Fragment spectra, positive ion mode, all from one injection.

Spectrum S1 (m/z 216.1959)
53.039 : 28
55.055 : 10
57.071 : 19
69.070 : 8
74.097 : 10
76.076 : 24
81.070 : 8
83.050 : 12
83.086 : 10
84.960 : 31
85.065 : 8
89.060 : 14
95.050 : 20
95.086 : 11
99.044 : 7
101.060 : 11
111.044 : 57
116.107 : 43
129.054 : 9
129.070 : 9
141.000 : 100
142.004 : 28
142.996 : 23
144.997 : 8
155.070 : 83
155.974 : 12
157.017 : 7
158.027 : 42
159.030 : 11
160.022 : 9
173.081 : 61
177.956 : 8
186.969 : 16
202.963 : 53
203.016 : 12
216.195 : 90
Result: Tentative composition C12H26NO2+. Some main peaks are unassigned, so the spectrum may be mixed. RT 22.3 min.

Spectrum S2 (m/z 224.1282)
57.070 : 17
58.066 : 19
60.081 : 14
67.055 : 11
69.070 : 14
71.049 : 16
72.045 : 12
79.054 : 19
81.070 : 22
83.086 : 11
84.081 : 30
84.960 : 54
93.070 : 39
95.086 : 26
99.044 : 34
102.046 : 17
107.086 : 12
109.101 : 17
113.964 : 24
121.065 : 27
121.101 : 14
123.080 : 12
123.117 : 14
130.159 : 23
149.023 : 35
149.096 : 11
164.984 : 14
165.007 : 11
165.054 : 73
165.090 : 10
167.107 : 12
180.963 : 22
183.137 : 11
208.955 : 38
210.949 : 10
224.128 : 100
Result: Tentative composition C12H18NO3+. Estimated probability 0.81. RT 22.3 min.
Peak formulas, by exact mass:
  57.070: C4H9+ (C8H9NO3 lost)
  67.055: C5H7+ (C7H11NO3 lost)
  69.070: C5H9+ (C7H9NO3 lost)
  71.049: C4H7O+ (C8H11NO2 lost)
  79.054: C6H7+ (C6H11NO3 lost)
  81.070: C6H9+ (C6H9NO3 lost)
  83.086: C6H11+ (C6H7NO3 lost)
  93.070: C7H9+ (C5H9NO3 lost)
  95.086: C7H11+ (C5H7NO3 lost)
  99.044: C5H7O2+ (C7H11NO lost)
  102.046: C8H6+•
  107.086: C8H11+ (C4H7NO3 lost)
  109.101: C8H13+ (C4H5NO3 lost)
  121.065: C8H9O+ (C4H9NO2 lost)
  121.101: C9H13+ (C3H5NO3 lost)
  123.080: C8H11O+ (C4H7NO2 lost)
  123.117: C9H15+ (C3H3NO3 lost)
  149.096: C10H13O+ (C2H5NO2 lost)
  165.054: C9H9O3+ (C3H9N lost)
  165.090: C10H13O2+ (C2H5NO lost)
  167.107: C10H15O2+ (C2H3NO lost)
  224.128: C12H18NO3+ (precursor)

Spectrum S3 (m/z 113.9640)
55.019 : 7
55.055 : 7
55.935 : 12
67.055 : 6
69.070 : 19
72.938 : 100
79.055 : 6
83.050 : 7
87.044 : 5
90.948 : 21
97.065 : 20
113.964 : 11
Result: Reads as iron adduct ion (FeC2H4NO+). Estimated probability 0.95. RT 22.4 min.

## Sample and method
Sample origin: Nelumbo nucifera
Mass spectrometer: Q Exactive
Study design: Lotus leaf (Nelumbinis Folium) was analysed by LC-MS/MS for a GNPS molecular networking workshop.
Material: leaf
Method: Q Exactive
Title: Workshop molecular network
